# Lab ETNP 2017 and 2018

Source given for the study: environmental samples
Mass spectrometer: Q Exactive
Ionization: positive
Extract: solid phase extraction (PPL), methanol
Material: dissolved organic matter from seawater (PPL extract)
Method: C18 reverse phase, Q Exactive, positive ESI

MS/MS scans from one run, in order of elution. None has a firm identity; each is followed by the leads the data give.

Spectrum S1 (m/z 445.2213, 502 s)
strong (>30%): 93.070 [C7H9+] 95.085 [C7H11+] 105.070 [C8H9+] 107.086 [C8H11+] 109.065 [C7H9O+] 119.086 [C9H11+] 121.101 [C9H13+] 133.101 [C10H13+] 147.117 [C11H15+] 157.102 [C12H13+] 159.117 [C12H15+] 161.096 [C11H13O+] 163.075 [C10H11O2+] 173.096 [C12H13O+] 173.133 [C13H17+] 187.112 [C13H15O+] 209.133 [C16H17+] 217.123 [C14H17O2+] 269.154 [C18H21O2+] 367.190 [C23H27O4+ (C2H6O3 lost)] 381.207 [C24H29O4+ (CH2O2 + H2O lost)] 399.219
Result: Tentative composition C25H33O7+. (p = 0.56)

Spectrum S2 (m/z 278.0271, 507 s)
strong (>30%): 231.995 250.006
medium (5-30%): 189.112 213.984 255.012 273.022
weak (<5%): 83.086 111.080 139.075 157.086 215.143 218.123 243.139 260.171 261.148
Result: Reads as metal adduct ion. (p = 0.59)

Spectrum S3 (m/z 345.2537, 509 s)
strong (>30%): 345.254 [C21H33N2O2+ (precursor)]
medium (5-30%): 174.115 [C11H14N2+•] 244.194 [C16H24N2+•] 245.201 [C16H25N2+] 274.168 [C16H22N2O2+•] 299.164 327.159
weak (<5%): 119.085 [C9H11+] 149.107 [C9H13N2+] 157.101 [C12H13+] 229.170 [C15H21N2+] 231.186 [C15H23N2+] 239.143 253.159 [C18H21O+ (C3H12N2O lost)] 259.143 267.138 271.168 281.154 285.149 309.149 327.196 330.231 [C20H30N2O2+•]
Result: Ion formula C21H33N2O2+; adduct and structure open. A better scan would help confirm this. (p = 0.95)

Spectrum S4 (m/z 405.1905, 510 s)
strong (>30%): 405.190 [C22H29O7+ (precursor)]
medium (5-30%): 95.049 [C6H7O+] 95.086 [C7H11+] 107.086 [C8H11+] 119.086 [C9H11+] 157.101 [C12H13+] 171.117 [C13H15+] 173.096 [C12H13O+] 185.133 [C14H17+] 213.129 281.155 [C19H21O2+] 309.149 [C20H21O3+ (C2H8O4 lost)] 323.166 323.202 327.159 [C20H23O4+ (C2H6O3 lost)] 341.212 359.185 [C21H27O5+ (CH2O2 lost)] 369.167 369.207 373.163 387.179 387.220
Result: Likely formula C22H28O7 ([M+H]+, ion C22H29O7+). (p = 0.71)

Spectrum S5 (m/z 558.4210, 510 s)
strong (>30%): 117.091 [C6H13O2+] 175.133 [C9H19O3+]
medium (5-30%): 115.075 [C6H11O2+] 233.176 [C12H25O4+]
weak (<5%): 99.081 [C6H11O+] 101.096 199.226 225.127 291.217 468.068 541.391 552.280
Result: Tentatively PPG (9), CC(O)COC(C)COC(C)COC(C)COC(C)COC(C)COC(C)COC(C)COC(C)CO (C27H56O10, [M+NH4]+). Likely class: Organooxygen compounds. (p = 0.67).
Possible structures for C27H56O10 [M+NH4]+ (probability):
  PPG (9), CC(O)COC(C)COC(C)COC(C)COC(C)COC(C)COC(C)COC(C)COC(C)CO 0.67
  not listed 0.33

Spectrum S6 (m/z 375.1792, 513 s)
strong (>30%): 375.178 [C21H27O6+ (precursor)]
medium (5-30%): 145.101 [C11H13+] 159.117 [C12H15+] 171.117 [C13H15+] 195.117 [C15H15+] 203.107 [C13H15O2+] 215.107 [C14H15O2+] 251.143 [C18H19O+] 269.154 [C18H21O2+] 283.169 [C19H23O2+ (C2H4O4 lost)] 297.149 [C19H21O3+ (C2H6O3 lost)] 297.184 311.164 [C20H23O3+ (CH2O2 + H2O lost)] 311.201 329.130 329.175 [C20H25O4+ (CH2O2 lost)] 329.212 331.189 339.159 [C21H23O4+ (2 H2O lost)] 343.153 357.168 357.209
Result: Tentative composition C21H27O6+. (p = 0.75)

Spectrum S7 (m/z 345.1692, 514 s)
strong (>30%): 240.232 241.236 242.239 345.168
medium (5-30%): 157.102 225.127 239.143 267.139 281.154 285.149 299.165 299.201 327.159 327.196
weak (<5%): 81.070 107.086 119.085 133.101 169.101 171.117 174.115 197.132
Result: Ion formula C20H25O5+; adduct and structure open. Much of the strong signal is not assigned to this ion.

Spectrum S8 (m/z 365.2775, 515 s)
strong (>30%): 126.053 [C4H9NNaO2+] 240.232 [C15H30NO+] 262.214 [C15H29NNaO+] 307.272 [C17H36N2NaO+ (C2H2O2 lost)] 365.278 [C19H38N2NaO3+ (precursor)]
medium (5-30%): 347.189
weak (<5%): 107.086 [C8H11+] 109.101 [C8H13+] 119.086 [C9H11+] 121.101 [C9H13+] 133.101 [C10H13+] 145.101 [C11H13+] 157.101 [C12H13+] 159.117 [C12H15+] 241.159 259.170 269.154 283.169 287.163 301.180 319.191 329.174
Result: [M+Na]+ of C19H38N2O3; probably Lauramidopropyl betaine, CCCCCCCCCCCC(=O)NCCC[N+](C)(C)CC(=O)[O-] or a near isomer. Likely class: Carboxylic acids and derivatives. (p = 0.90).
Possible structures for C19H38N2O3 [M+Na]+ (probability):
  Lauramidopropyl betaine, CCCCCCCCCCCC(=O)NCCC[N+](C)(C)CC(=O)[O-] 0.90
  not listed 0.10

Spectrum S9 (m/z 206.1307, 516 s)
strong (>30%): 135.117 206.131 [C10H21ClNO+ (precursor)]
medium (5-30%): 79.054 [C6H7+] 81.070 [C6H9+] 83.086 [C6H11+] 86.060 [C4H8NO+] 93.070 [C7H9+] 95.086 [C7H11+] 97.065 [C6H9O+] 100.076 [C5H10NO+] 107.086 [C8H11+ (C2H10ClNO lost)] 109.101 [C8H13+ (C2H8ClNO lost)] 111.081 [C7H11O+ (C3H10ClN lost)] 111.117 [C8H15+ (C2H6ClNO lost)] 114.091 [C6H12NO+ (C4H9Cl lost)] 128.144 [C8H18N+ (C2H3ClO lost)] 153.127 170.154 [C10H20NO+ (HCl lost)]
weak (<5%): 83.049 [C5H7O+] 88.076 [C4H10NO+] 122.060 128.107 [C7H14NO+ (C3H7Cl lost)]
Result: Tentative composition C10H21ClNO+. (p = 0.80)

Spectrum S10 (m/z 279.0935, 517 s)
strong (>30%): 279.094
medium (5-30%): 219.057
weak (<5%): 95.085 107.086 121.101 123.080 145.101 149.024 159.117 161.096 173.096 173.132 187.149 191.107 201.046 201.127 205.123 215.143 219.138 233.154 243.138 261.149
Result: Ion formula C18H16OP+; adduct and structure open.

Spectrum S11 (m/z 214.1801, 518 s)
strong (>30%): 81.070 [C6H9+] 95.049 [C6H7O+] 95.086 [C7H11+] 141.001 158.027 161.133 [C12H17+ (2 H2O + NH3 lost)]
medium (5-30%): 77.039 [C6H5+] 83.086 [C6H11+] 85.065 [C5H9O+] 97.065 [C6H9O+] 105.045 105.070 [C8H9+] 109.101 [C8H13+] 119.086 [C9H11+ (C3H13NO2 lost)] 133.101 [C10H13+ (C2H11NO2 lost)] 135.117 [C10H15+ (C2H9NO2 lost)] 137.133 [C10H17+ (C2H7NO2 lost)] 179.143 [C12H19O+ (H2O + NH3 lost)] 197.154 [C12H21O2+ (NH3 lost)] 214.180 [C12H24NO2+ (precursor)]
weak (<5%): 91.054 [C7H7+] 97.101 [C7H13+]
Result: Ion formula C12H24NO2+; adduct and structure open. (p = 0.91)

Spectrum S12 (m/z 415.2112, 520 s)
strong (>30%): 415.212 [C24H31O6+ (precursor)]
medium (5-30%): 93.070 [C7H9+] 107.085 [C8H11+] 109.065 [C7H9O+] 109.101 [C8H13+] 111.081 [C7H11O+] 119.085 [C9H11+] 121.101 [C9H13+] 135.080 [C9H11O+] 145.102 [C11H13+] 147.117 [C11H15+] 157.102 [C12H13+] 177.091 [C11H13O2+] 183.117 [C14H15+] 188.129 309.185 [C21H25O2+] 351.198 369.208 371.185 [C22H27O5+ (C2H4O lost)] 374.165 397.200 397.243
Result: Tentative composition C24H31O6+. (p = 0.82)

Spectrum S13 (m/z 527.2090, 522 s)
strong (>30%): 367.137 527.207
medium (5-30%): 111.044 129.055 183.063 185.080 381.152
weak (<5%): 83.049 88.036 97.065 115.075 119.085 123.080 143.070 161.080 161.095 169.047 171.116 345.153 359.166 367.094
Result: Mass differences fit C6H10O4 to 381.152. Fragments with one fitting formula: 129.055 C6H9O3+, 111.044 C6H7O2+, 83.049 C5H7O+.

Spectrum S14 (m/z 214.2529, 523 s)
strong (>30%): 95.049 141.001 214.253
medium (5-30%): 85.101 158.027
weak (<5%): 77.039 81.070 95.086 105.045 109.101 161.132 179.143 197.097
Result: Tentative composition C14H32N+. Much of the strong signal is not assigned to this ion.

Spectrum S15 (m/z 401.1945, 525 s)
strong (>30%): 401.194 [C23H29O6+ (precursor)]
medium (5-30%): 109.101 [C8H13+] 119.086 [C9H11+] 135.081 [C9H11O+] 159.117 [C12H15+] 195.117 [C15H15+] 199.113 [C14H15O+] 209.132 [C16H17+] 309.184 337.180 [C22H25O3+ (CH2O2 + H2O lost)] 341.174 [C21H25O4+ (C2H4O2 lost)] 355.189 365.213 369.170 [C22H25O5+ (CH4O lost)] 383.183 383.223
weak (<5%): 95.085 [C7H11+] 121.101 [C9H13+] 145.102 [C11H13+] 197.133 [C15H17+] 281.155 [C19H21O2+] 365.173
Result: Tentative composition C23H29O6+. A better scan would help confirm this. (p = 0.86).
Possible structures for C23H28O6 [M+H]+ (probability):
  CC12CCC(=O)C=C1CC(C(=O)O)C1C3CCC4(CCC(=O)O4)C3(C)CC3OC312 0.34
  CC12CC3OC34C(C3CC5(CC(=O)CCC54C)OC3=O)C1CCC21CCC(=O)O1 0.10
  CC12CCC(=O)C=C1C(O)C1C(=O)OC23CCC2(C)C(CCC24CCC(=O)O4)C13 0.06
  CC12CCC(=O)C=C1CC(C(=O)O)C1C2C(=O)CC2(C)C1CCC21CCC(=O)O1 0.05
  not listed 0.45

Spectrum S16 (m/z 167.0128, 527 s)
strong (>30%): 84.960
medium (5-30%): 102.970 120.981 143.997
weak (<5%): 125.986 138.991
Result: Reads as inorganic or metal-containing ion. (p = 0.80)

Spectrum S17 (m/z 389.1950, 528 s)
strong (>30%): 371.185 [C22H27O5+ (H2O lost)] 389.197 [C22H29O6+ (precursor)]
medium (5-30%): 95.086 [C7H11+] 107.086 [C8H11+] 109.065 [C7H9O+] 121.101 [C9H13+] 135.081 [C9H11O+] 145.101 [C11H13+] 147.117 [C11H15+] 159.117 [C12H15+] 171.117 [C13H15+] 175.112 [C12H15O+] 265.159 [C19H21O+] 283.133 [C18H19O3+] 283.168 297.186 [C20H25O2+ (C2H4O4 lost)] 307.168 311.166 325.180 [C21H25O3+ (CH2O2 + H2O lost)] 343.190 [C21H27O4+ (CH2O2 lost)] 353.173 353.213
Result: Tentative composition C22H29O6+. (p = 0.57)

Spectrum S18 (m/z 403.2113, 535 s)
strong (>30%): 403.211 [C23H31O6+ (precursor)]
medium (5-30%): 95.086 [C7H11+] 107.086 [C8H11+] 109.065 [C7H9O+] 109.101 [C8H13+] 119.086 [C9H11+] 123.081 [C8H11O+] 133.102 [C10H13+] 145.102 [C11H13+] 157.101 [C12H13+] 159.116 [C12H15+] 223.148 [C17H19+] 241.159 [C17H21O+] 311.165 [C20H23O3+ (C3H8O3 lost)] 313.179 321.185 [C22H25O2+ (CH6O4 lost)] 325.180 [C21H25O3+ (C2H6O3 lost)] 339.195 [C22H27O3+ (CH2O2 + H2O lost)] 357.206 [C22H29O4+ (CH2O2 lost)] 367.190 [C23H27O4+ (2 H2O lost)] 371.186 [C22H27O5+ (CH4O lost)] 385.204
Result: Ion formula C23H31O6+; adduct and structure open. (p = 0.98)

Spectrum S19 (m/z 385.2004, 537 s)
strong (>30%): 101.060 [C5H9O2+] 107.086 [C8H11+] 119.086 [C9H11+] 121.101 [C9H13+] 133.101 [C10H13+] 157.101 [C12H13+] 171.116 [C13H15+] 187.113 [C13H15O+] 201.127 [C14H17O+] 225.165 239.144 [C17H19O+] 281.153 [C19H21O2+] 281.189 295.168 309.184 323.201 [C22H27O2+ (CH2O3 lost)] 325.182 327.197 [C21H27O3+ (C2H2O2 lost)] 341.211 [C22H29O3+ (CO2 lost)] 355.191 [C22H27O4+ (CH2O lost)] 369.170 [C22H25O5+ (CH4 lost)] 369.206
Result: Tentative composition C23H29O5+. May be an in-source fragment. (p = 0.70)

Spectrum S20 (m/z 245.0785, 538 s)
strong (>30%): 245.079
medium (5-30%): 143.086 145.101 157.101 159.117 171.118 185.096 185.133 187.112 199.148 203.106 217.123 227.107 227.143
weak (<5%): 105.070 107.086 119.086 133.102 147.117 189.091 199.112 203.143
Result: Tentative composition C12H14NaO4+.

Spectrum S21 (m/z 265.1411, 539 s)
strong (>30%): 265.142 [C13H22NaO4+ (precursor)]
medium (5-30%): 100.076 105.070 [C8H9+] 119.086 [C9H11+] 145.101 [C11H13+] 159.117 [C12H15+] 173.132 [C13H17+ (H5NaO4 lost)] 177.091 [C11H13O2+ (C2H9NaO2 lost)] 187.112 [C13H15O+ (H7NaO3 lost)] 191.108 [C12H15O2+ (CH7NaO2 lost)] 205.123 [C13H17O2+ (H5NaO2 lost)] 247.133 247.169
weak (<5%): 95.086 [C7H11+] 107.086 [C8H11+] 121.101 [C9H13+] 133.101 [C10H13+] 173.096 [C12H13O+ (CH9NaO3 lost)] 187.150 201.128 201.164 229.237
Result: Tentative composition C13H22NaO4+. (p = 0.68)

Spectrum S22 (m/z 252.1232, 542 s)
strong (>30%): 196.061 [C9H10NO4+ (C4H8 lost)] 224.092 [C11H14NO4+ (C2H4 lost)] 252.123 [C13H18NO4+ (precursor)]
weak (<5%): 80.948 178.050
Result: [M+H]+ of C13H17NO4, probably CCOC(=O)c1cc(C(=O)OCC)c(C)nc1C. Likely class: Pyridines and derivatives. (p = 0.73).
Possible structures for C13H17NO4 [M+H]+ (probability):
  CCOC(=O)c1cc(C(=O)OCC)c(C)nc1C 0.73
  diethyl 2-ethylpyridine-3,5-dicarboxylate, CCOC(=O)c1cnc(CC)c(C(=O)OCC)c1 0.08
  not listed 0.19
